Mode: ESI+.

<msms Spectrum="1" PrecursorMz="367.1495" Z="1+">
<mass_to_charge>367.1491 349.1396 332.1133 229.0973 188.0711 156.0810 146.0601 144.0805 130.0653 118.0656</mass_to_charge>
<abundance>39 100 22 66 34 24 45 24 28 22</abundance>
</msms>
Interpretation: Low-mass fragments fit 156.0810 C11H10N+, 146.0601 C9H8NO+, 130.0653 C9H8N+, 118.0656 C8H8N+. Commonly read as 130.0653 (indole methylene), though other structures fit. Formula: undetermined. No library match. Retention 1.1 min.

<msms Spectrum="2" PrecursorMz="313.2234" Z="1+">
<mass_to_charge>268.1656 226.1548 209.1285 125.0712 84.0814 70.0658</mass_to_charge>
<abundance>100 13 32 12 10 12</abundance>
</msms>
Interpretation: Low-mass fragments fit 125.0712 C6H9N2O+, 84.0814 C5H10N+. Formula: undetermined. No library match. Retention 1.5 min.

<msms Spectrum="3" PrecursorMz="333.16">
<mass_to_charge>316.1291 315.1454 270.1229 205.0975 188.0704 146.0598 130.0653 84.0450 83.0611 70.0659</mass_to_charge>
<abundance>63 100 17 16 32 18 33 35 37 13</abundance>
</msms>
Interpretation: Low-mass fragments fit 130.0653 C9H8N+, 84.0450 C4H6NO+. Commonly read as 130.0653 (indole methylene), 84.0450 (glutamate or glutamine fragment), though other structures fit. Formula: undetermined. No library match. Retention 1.6 min.

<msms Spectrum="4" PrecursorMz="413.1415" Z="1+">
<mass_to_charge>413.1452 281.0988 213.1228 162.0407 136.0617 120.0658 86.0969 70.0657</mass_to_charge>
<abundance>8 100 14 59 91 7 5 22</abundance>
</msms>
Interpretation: Low-mass fragments fit 136.0617 C5H6N5+, 120.0658 C4H10NO3+, 70.0657 C4H8N+. Commonly read as 136.0617 (protonated adenine), 70.0657 (proline immonium), though other structures fit. Formula: undetermined. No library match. Retention 1.7 min.

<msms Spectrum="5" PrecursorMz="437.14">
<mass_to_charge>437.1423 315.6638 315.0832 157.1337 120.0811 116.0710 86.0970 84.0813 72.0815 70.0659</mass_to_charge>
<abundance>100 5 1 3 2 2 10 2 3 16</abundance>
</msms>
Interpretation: Low-mass fragments fit 157.1337 C8H17N2O+, 120.0811 C8H10N+, 116.0710 C5H10NO2+, 86.0970 C5H12N+, 84.0813 C5H10N+. Commonly read as 86.0970 (leucine or isoleucine immonium), though other structures fit. Formula: undetermined. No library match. Retention 1.9 min.

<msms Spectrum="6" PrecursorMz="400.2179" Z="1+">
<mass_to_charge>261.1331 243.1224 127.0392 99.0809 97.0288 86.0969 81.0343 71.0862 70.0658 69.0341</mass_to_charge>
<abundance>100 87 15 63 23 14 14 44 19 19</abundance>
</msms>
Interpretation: Low-mass fragments fit 127.0392 C6H7O3+, 99.0809 C6H11O+, 97.0288 C5H5O2+, 86.0969 C5H12N+. Formula: undetermined. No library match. Retention 2.0 min.

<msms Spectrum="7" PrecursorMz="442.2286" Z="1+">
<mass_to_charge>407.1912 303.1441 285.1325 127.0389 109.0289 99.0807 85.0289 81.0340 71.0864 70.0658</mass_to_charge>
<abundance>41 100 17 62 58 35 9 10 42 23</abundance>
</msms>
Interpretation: Low-mass fragments fit 127.0389 C6H7O3+, 109.0289 C6H5O2+, 99.0807 C6H11O+, 85.0289 C4H5O2+, 81.0340 C5H5O+. Formula: undetermined. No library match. Retention 2.3 min.

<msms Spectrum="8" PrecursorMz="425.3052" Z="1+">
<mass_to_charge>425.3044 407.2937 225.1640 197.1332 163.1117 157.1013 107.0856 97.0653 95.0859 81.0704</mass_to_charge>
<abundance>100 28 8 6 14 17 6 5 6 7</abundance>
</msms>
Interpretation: Low-mass fragments fit 163.1117 C11H15O+, 157.1013 C12H13+, 107.0856 C8H11+, 97.0653 C6H9O+, 95.0859 C7H11+, 81.0704 C6H9+. Formula: undetermined. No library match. Retention 2.7 min.

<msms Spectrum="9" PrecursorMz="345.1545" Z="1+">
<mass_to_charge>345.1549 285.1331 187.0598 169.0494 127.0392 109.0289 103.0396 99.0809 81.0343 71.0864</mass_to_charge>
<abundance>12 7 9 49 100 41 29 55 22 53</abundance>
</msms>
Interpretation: Low-mass fragments fit 127.0392 C6H7O3+, 109.0289 C6H5O2+, 103.0396 C4H7O3+, 99.0809 C6H11O+. Formula: undetermined. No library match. Retention 2.7 min.

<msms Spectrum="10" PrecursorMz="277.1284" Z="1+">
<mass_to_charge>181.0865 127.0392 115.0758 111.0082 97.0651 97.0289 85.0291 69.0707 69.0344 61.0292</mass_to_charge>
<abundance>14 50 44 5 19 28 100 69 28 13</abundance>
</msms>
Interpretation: Low-mass fragments fit 127.0392 C6H7O3+, 115.0758 C6H11O2+, 97.0651 C6H9O+, 97.0289 C5H5O2+. Formula: undetermined. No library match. Retention 3.7 min.

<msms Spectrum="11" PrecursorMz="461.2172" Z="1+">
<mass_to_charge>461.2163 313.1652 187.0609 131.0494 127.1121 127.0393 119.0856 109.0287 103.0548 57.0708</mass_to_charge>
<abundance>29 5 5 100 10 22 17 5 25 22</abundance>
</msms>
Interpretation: Low-mass fragments fit 127.1121 C8H15O+, 127.0393 C6H7O3+, 119.0856 C9H11+, 109.0287 C6H5O2+, 103.0548 C8H7+. Formula: undetermined. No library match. Retention 4.0 min.

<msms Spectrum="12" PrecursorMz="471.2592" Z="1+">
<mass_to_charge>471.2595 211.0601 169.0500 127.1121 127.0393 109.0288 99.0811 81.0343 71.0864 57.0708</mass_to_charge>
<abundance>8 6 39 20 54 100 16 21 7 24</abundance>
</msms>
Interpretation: Low-mass fragments fit 169.0500 C8H9O4+, 127.1121 C8H15O+, 127.0393 C6H7O3+, 109.0288 C6H5O2+, 99.0811 C6H11O+. Formula: undetermined. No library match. Retention 4.5 min.

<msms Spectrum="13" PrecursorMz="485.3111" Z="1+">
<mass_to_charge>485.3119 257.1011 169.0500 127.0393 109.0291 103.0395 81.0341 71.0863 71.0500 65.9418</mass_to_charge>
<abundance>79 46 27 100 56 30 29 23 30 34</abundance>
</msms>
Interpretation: Low-mass fragments fit 169.0500 C8H9O4+, 127.0393 C6H7O3+, 109.0291 C6H5O2+, 103.0395 C4H7O3+, 81.0341 C5H5O+. Formula: undetermined. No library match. Retention 5.2 min.

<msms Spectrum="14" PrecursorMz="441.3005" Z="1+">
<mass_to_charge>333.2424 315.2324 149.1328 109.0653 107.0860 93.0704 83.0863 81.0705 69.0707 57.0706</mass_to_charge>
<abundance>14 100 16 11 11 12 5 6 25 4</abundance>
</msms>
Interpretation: Low-mass fragments fit 149.1328 C11H17+, 109.0653 C7H9O+, 107.0860 C8H11+, 93.0704 C7H9+, 81.0705 C6H9+. Formula: undetermined. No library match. Retention 5.9 min.

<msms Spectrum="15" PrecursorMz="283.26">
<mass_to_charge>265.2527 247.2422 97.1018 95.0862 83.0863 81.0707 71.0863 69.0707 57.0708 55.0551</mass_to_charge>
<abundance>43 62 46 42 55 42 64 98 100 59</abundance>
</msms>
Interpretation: Formula: undetermined. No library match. Retention 6.0 min.

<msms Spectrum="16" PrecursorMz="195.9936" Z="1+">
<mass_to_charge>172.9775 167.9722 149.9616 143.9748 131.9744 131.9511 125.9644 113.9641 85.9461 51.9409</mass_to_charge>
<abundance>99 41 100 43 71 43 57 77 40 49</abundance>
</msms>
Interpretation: Reads as inorganic or metal-containing ion. Retention 8.2 min.

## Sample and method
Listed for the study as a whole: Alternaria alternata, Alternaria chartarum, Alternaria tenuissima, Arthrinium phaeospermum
Mass spectrometer: Q Exactive Plus
Preparation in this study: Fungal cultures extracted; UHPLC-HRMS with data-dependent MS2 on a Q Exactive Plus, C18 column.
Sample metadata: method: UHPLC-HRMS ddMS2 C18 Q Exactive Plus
Study: environmental fungi dataset 01
Keywords: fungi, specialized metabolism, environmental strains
